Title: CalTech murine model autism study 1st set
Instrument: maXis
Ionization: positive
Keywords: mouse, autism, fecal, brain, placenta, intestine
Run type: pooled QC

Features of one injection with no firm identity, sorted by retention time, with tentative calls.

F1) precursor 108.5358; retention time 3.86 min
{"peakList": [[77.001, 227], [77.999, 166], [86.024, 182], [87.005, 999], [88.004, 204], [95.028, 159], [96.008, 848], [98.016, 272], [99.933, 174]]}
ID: No confident match or formula.

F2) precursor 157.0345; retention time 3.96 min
{"peakList": [[79.021, 999, "C2H7OS+ (C2H6OS lost)"], [88.946, 50], [98.990, 89], [114.052, 103], [115.956, 78], [116.007, 209], [116.985, 96], [125.009, 67, "C3H9OS2+ (CH4O lost)"], [126.035, 216], [142.977, 71], [146.009, 85]]}
ID: Ion formula probably C4H13O2S2+. This ion alone may not settle the call.

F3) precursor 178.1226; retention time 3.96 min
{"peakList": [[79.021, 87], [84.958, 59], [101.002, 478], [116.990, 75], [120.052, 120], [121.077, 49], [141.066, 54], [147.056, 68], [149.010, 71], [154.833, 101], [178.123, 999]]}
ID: Ion formula probably C11H16NO+. This scan alone may not settle the call.
